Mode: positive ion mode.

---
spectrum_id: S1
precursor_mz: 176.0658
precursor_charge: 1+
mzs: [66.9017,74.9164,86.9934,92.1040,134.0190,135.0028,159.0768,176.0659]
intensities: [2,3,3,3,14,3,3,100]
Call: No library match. No confident formula. Mass differences fit C3H6 to 134.0190. tR 14 s. CE 30.

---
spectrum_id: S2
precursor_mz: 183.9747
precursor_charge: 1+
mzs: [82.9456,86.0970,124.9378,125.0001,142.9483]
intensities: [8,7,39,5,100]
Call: Reads as inorganic or metal-containing ion. Estimated probability 0.80. tR 14 s. CE 30.

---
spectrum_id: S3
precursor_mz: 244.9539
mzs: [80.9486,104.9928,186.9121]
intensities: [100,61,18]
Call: Reads as inorganic or metal-containing ion. Estimated probability 0.80. tR 15 s. CE 30.

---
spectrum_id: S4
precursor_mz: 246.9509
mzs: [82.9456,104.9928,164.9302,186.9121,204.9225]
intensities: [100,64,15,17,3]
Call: Reads as inorganic or metal-containing ion. Estimated probability 0.80. tR 15 s. CE 30.

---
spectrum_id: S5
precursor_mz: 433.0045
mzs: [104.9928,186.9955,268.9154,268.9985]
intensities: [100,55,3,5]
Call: Probably not a sample metabolite as such: salt cluster ion, C10H15O10Na6+. Estimated probability 0.87. tR 15 s. CE 30.

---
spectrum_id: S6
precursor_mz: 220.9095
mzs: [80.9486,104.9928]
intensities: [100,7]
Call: Probably not a sample metabolite as such: salt cluster ion, C2H3O2Cl2Na4+. Estimated probability 0.97. tR 15 s. CE 30.

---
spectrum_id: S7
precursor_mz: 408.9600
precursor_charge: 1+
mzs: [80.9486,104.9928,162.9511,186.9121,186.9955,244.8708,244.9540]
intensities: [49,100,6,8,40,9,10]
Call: Probably not a sample metabolite as such: salt cluster ion, C8H12O8ClNa6+. Estimated probability 0.95. tR 15 s. CE 30.

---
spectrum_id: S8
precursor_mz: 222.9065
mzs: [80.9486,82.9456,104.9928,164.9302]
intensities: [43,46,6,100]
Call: Reads as inorganic or metal-containing ion. Estimated probability 0.80. tR 16 s. CE 30.

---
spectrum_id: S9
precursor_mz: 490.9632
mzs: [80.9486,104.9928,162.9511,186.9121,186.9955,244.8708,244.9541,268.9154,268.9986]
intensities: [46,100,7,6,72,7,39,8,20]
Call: Probably not a sample metabolite as such: salt cluster ion, C10H15O10ClNa7+. Estimated probability 0.83. tR 16 s. CE 30.

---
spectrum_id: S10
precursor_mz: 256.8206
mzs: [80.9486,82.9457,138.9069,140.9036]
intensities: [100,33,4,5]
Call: Reads as inorganic or metal-containing ion. Estimated probability 0.80. tR 16 s. CE 30.

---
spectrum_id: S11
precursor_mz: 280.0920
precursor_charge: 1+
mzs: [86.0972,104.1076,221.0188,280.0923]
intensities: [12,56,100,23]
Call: Best structure, with high confidence: Glycero-3-phosphocholine, C[N+](C)(C)CCOP(=O)([O-])OCC(O)CO (C8H20NO6P, [M+Na]+). tR 16 s. CE 30.

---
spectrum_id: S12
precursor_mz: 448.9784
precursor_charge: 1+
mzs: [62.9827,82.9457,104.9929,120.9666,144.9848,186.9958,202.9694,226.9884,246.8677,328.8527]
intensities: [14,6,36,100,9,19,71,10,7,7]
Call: Reads as inorganic or metal-containing ion. Estimated probability 0.80. tR 16 s. CE 30.

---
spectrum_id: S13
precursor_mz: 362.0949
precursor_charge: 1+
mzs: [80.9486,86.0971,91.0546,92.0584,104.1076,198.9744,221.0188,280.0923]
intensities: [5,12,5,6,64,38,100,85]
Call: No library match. Tentative formulas, best first: C14H17N3NaO7+ (score 0.12, explains 82%). Fragments with one fitting formula: 104.1076 C5H14NO+, 86.0971 C5H12N+. tR 16 s. CE 30.

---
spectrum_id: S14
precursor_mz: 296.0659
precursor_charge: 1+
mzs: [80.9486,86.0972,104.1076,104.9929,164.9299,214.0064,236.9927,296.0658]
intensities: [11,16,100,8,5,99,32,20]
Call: Ion formula C8H20KNO6P+; adduct and structure open. A better scan would help confirm this. tR 16 s. CE 30.

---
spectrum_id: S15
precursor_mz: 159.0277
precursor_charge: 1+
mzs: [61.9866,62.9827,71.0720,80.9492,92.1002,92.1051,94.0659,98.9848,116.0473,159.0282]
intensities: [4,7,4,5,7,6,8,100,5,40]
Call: Tentative composition C5H4N4NaO+. tR 17 s. CE 30.

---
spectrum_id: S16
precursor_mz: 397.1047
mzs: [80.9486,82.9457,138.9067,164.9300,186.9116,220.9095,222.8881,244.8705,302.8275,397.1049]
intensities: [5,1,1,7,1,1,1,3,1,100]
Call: Tentative composition C20H22KO6+. This ion alone may not settle the call. tR 17 s. CE 30.

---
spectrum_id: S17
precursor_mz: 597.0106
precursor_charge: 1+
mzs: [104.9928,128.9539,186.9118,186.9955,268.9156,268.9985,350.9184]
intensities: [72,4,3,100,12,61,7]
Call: Probably not a sample metabolite as such: salt cluster ion, C14H21O14Na8+. Estimated probability 0.92. tR 17 s. CE 30.

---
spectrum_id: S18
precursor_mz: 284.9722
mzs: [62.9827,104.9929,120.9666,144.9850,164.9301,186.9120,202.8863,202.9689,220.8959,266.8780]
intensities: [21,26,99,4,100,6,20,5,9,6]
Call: Reads as inorganic or metal-containing ion. Estimated probability 0.80. tR 17 s. CE 30.

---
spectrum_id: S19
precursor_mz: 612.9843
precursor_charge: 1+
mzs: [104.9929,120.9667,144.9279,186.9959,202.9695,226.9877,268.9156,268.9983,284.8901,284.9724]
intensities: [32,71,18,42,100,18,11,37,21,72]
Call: Reads as inorganic or metal-containing ion. Estimated probability 0.80. tR 18 s. CE 30.

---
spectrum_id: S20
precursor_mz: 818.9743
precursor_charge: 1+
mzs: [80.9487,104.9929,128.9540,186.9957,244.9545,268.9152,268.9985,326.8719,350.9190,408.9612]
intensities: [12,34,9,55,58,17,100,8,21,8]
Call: Probably not a sample metabolite as such: salt cluster ion, C18H27O18ClNa11+. Estimated probability 0.75. tR 18 s. CE 30.

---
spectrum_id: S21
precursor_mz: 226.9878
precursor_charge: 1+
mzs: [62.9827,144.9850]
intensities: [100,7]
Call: Probably not a sample metabolite as such: salt cluster ion, C4H7O5Na4+. Estimated probability 0.97. tR 18 s. CE 30.

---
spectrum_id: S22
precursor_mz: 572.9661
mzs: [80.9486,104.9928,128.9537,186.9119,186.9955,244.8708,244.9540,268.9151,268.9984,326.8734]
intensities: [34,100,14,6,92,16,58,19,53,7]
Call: Probably not a sample metabolite as such: salt cluster ion, C12H18O12ClNa8+. Estimated probability 0.81. tR 18 s. CE 30.

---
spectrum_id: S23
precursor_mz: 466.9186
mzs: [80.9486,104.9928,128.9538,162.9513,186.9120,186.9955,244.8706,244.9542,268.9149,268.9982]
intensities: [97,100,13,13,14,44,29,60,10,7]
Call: Probably not a sample metabolite as such: salt cluster ion, C8H12O8Cl2Na7+. Estimated probability 0.94. tR 18 s. CE 30.

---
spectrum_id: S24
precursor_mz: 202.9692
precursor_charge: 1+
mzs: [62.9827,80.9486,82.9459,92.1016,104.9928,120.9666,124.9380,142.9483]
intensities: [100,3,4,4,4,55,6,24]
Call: Reads as inorganic or metal-containing ion. Estimated probability 0.80. tR 19 s. CE 30.

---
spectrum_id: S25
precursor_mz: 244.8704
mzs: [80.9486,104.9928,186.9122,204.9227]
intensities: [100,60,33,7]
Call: Reads as inorganic or metal-containing ion. Estimated probability 0.80. The spectrum may be mixed. tR 20 s. CE 30.

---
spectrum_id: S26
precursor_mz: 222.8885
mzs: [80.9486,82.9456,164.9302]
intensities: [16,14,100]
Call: Reads as inorganic or metal-containing ion. Estimated probability 0.80. tR 20 s. CE 30.

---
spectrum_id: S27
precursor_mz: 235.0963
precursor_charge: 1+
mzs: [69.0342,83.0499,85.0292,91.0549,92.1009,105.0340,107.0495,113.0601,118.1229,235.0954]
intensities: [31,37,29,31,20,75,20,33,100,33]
label: ["C4H5O+","C5H7O+","C4H5O2+","C7H7+",null,"C7H5O+","C7H7O+","C6H9O2+",null,"C13H15O4+ (precursor)"]
Call: Ion formula C13H15O4+; adduct and structure open. Estimated probability 0.92. tR 21 s. CE 30.
Ranked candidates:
- 0.12 10-phenyl-3,6,9,11-tetraoxatricyclo[5.4.0.02,4]undecane, c1ccc(C2OCC3OCC4OC4C3O2)cc1 as [M+H]+
- 0.07 2-phenyl-4,4a,8,8a-tetrahydropyrano[3,2-d][1,3]dioxin-8-ol, OC1C=COC2COC(c3ccccc3)OC12 as [M+H]+
- 0.06 OC1COC=CC2OC(c3ccccc3)OC12 as [M+H]+
- 0.04 2-phenyl-4,4a,8,8a-tetrahydropyrano[3,2-d][1,3]dioxin-7-one, O=C1COC2COC(c3ccccc3)OC2C1 as [M+H]+
- 0.04 OC1CC(O)C2OC(c3ccccc3)OCC2O1 as [M+H-H2O]+ (in silico)
- 0.67 other

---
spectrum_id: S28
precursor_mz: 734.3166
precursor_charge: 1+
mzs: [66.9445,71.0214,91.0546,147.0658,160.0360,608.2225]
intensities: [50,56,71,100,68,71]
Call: Ion formula C40H48NO12+; adduct and structure open. This ion alone may not settle the call. tR 21 s. CE 30.

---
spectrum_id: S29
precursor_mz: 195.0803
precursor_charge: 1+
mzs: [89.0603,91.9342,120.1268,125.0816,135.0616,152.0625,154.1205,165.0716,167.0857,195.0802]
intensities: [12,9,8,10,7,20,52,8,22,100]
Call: Likely formula C14H10O ([M+H]+, ion C14H11O+). tR 21 s. CE 30.

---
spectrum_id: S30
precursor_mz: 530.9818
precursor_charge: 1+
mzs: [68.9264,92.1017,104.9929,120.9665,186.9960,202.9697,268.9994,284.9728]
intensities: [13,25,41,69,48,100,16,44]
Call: Reads as inorganic or metal-containing ion. Estimated probability 0.80. tR 22 s. CE 30.

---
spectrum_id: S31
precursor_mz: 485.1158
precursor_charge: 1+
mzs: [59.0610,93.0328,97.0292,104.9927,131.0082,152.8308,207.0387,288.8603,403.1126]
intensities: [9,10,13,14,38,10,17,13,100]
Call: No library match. No confident formula. Fragments with one fitting formula: 97.0292 C5H5O2+, 59.0610 C2H7N2+. tR 22 s. CE 30.

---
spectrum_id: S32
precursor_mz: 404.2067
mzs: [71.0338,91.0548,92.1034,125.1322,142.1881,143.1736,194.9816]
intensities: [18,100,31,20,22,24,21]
label: [null,"C7H7+",null,"C9H17+",null,null,null]
Call: Tentative composition C22H30NO6+. A better scan would help confirm this. Estimated probability 0.72. tR 22 s. CE 30.

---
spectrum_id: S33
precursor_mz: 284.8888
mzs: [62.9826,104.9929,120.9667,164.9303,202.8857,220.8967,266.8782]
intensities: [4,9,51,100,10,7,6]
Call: Reads as inorganic or metal-containing ion. Estimated probability 0.80. The spectrum may be mixed. tR 22 s. CE 30.

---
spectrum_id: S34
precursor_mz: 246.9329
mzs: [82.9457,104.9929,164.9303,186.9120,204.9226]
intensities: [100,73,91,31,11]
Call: Reads as inorganic or metal-containing ion. Estimated probability 0.80. The spectrum may be mixed. tR 23 s. CE 30.

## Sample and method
Species: Homo sapiens
Mass spectrometer: Thermo Q Exactive Orbitrap
Extract: methanol
Material: melanoma cells
Strain: A375
Method: positive ion mode, C18 reversed phase
Run details: chromatography: Reversed phase; Phenomenex Kinetex C18 (30 x 2.1mm,1.7 um)
Dataset: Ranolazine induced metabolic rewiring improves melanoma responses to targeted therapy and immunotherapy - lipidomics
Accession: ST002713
